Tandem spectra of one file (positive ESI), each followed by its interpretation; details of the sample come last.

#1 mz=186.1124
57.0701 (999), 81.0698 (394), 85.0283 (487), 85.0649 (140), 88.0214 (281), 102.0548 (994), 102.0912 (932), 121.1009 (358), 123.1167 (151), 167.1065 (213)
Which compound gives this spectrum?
Likely formula C9H15NO3 ([M+H]+, ion C9H16NO3+). Observed at 6.2 min.
Peak assignments: 57.0701: C4H9+ (C5H7NO3 lost) | 81.0698: C6H9+ (C3H7NO3 lost) | 85.0283: C4H5O2+ (C5H11NO lost) | 85.0649: C5H9O+ (C4H7NO2 lost) | 102.0548: C4H8NO2+ (C5H8O lost) | 102.0912: C5H12NO+ (C4H4O2 lost)
Candidates for C9H15NO3 [M+H]+, with the chance of each: CC(=O)CC(=O)NC(=O)CC(C)C (in silico) (7%) | 2-methyl-N-(3-oxobutanoyl)butanamide, CCC(C)C(=O)NC(=O)CC(C)=O (6%) | N-(3-oxobutanoyl)pentanamide, CCCCC(=O)NC(=O)CC(C)=O (4%) | other (83%)

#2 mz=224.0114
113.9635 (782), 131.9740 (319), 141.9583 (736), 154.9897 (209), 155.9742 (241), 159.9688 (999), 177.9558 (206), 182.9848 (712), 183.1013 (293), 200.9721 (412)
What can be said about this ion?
Probably not a sample metabolite as such: iron adduct ion, FeC7H10N3O2+. Observed at 6.3 min.

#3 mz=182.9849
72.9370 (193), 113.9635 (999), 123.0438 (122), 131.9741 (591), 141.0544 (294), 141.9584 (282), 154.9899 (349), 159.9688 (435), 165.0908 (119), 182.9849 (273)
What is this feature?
Probably not a sample metabolite as such: iron adduct ion, FeC5H7N2O2+. A better scan would help confirm this. Observed at 6.3 min.

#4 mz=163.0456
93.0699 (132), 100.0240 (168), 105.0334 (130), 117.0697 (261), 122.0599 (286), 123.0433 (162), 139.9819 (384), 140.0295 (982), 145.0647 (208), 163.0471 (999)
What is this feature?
By mass alone: 117.0697 C9H9+. Observed at 6.4 min.

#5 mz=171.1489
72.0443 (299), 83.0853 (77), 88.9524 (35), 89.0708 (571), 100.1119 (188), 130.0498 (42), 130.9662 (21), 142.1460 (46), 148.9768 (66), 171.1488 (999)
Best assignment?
[M+H]+ of C9H18N2O; best candidate, uncertain: 3-Cyclohexyl-1,1-dimethylurea, CN(C)C(=O)NC1CCCCC1. Observed at 6.4 min.
Peak assignments: 72.0443: C3H6NO+ (C6H13N lost) | 83.0853: C6H11+ (C3H8N2O lost) | 89.0708: C3H9N2O+ (C6H10 lost) | 100.1119: C6H14N+ (C3H5NO lost) | 171.1488: precursor
Candidates for C9H18N2O [M+H]+, with the chance of each: 3-Cyclohexyl-1,1-dimethylurea, CN(C)C(=O)NC1CCCCC1 (63%) | other (37%)

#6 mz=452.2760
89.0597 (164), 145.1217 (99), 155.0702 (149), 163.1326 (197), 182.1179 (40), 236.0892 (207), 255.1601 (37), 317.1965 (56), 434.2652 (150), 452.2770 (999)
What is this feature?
Tentatively Antibiotic PF 1052, CCC(C)C1C(=O)C(=C(O)C2C3C(C)CC(C)CC3C=CC2C2(C)OC2C)C(=O)N1C or a related isomer (C26H39NO4, [M+Na]+). Observed at 6.4 min.
Peak assignments: 145.1217: C8H17O2+ | 155.0702: C8H11O3+ | 163.1326: C8H19O3+ | 182.1179: C10H16NO2+ | 236.0892: C10H15NNaO4+ | 317.1965: C17H28NNaO3+• | 434.2652: C26H37NNaO3+ (H2O lost) | 452.2770: precursor
Candidates for C26H39NO4 [M+Na]+, with the chance of each: Antibiotic PF 1052, CCC(C)C1C(=O)C(=C(O)C2C3C(C)CC(C)CC3C=CC2C2(C)OC2C)C(=O)N1C (54%) | CC1=CC2CC(C)CC(C)C2C(C(=O)C2=C(O)C(C(C)C)N(C)C2=O)C1C1(C)OC1C (6%) | C=C(C(C)O)C1C=CC2CC(C)CC(C)C2C1C(O)=C1C(=O)C(C(C)CC)N(C)C1=O (4%) | other (36%)

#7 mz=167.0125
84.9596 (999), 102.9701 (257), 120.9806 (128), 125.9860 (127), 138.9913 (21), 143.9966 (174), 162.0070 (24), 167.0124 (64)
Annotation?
Likely inorganic or metal-containing ion. Observed at 6.4 min.

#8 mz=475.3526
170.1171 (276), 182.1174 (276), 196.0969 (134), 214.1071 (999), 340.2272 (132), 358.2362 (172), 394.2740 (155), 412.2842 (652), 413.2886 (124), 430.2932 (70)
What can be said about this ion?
Formula candidates: C28H47N2O4+ 0.60. If right, neutral C28H46N2O4, [M+H]+. Assuming C28H47N2O4+: fragment formulas: 430.2932 C26H40NO4+, 412.2842 C26H38NO3+, 394.2740 C26H36NO2+, 358.2362 C22H32NO3+, 214.1071 C10H16NO4+, 196.0969 C10H14NO3+, 182.1174 C10H16NO2+, 170.1171 C9H16NO2+. Observed at 6.4 min.

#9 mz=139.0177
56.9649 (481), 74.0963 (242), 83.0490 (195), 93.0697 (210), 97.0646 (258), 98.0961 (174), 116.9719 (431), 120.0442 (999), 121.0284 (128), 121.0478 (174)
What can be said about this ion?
Probably not a sample metabolite as such: calcium adduct ion, CaC4H7N2O+. A better scan would help confirm this. Observed at 6.4 min.

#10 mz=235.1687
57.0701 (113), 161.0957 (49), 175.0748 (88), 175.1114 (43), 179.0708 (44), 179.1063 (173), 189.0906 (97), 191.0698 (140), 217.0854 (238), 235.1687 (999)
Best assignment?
Likely formula C15H22O2 ([M+H]+, ion C15H23O2+). Observed at 6.4 min.

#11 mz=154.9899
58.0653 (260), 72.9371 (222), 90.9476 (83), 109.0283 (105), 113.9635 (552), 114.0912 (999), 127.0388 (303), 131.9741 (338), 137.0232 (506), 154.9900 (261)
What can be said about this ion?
Probably not a sample metabolite as such: iron adduct ion, FeC4H7N2O+. Observed at 6.5 min.

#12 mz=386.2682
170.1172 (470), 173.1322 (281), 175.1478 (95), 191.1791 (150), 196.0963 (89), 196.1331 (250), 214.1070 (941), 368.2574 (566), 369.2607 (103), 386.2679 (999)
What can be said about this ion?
Likely formula C24H35NO3 ([M+H]+, ion C24H36NO3+). Observed at 6.5 min.
Peak assignments: 170.1172: C9H16NO2+ | 173.1322: C13H17+ | 175.1478: C13H19+ | 191.1791: C14H23+ (C10H13NO3 lost) | 196.0963: C10H14NO3+ (C14H22 lost) | 196.1331: C11H18NO2+ (C13H18O lost) | 368.2574: C24H34NO2+ (H2O lost) | 386.2679: precursor

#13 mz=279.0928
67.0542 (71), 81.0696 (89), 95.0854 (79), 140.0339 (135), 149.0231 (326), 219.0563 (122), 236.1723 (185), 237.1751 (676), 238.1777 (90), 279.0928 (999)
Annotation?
Ion formula probably C18H16OP+. The call may need more than this one scan. Observed at 6.5 min.

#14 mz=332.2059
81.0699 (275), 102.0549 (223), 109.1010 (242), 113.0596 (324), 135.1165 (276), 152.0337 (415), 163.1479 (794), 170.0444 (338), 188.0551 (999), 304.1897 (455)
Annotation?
By mass alone: 163.1479 C12H19+, 135.1165 C10H15+, 113.0596 C6H9O2+, 109.1010 C8H13+, 102.0549 C4H8NO2+, 81.0699 C6H9+. Observed at 6.5 min.

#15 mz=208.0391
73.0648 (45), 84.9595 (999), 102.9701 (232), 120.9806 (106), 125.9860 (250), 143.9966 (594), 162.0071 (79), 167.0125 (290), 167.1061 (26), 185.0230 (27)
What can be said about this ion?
Probably not a sample metabolite as such: calcium adduct ion, CaC7H10N3O2+. A better scan would help confirm this. Observed at 6.5 min.

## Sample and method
Acquired on: Q Exactive
This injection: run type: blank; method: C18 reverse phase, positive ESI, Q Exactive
Study: Chemical and Genetic Fungal Diversity
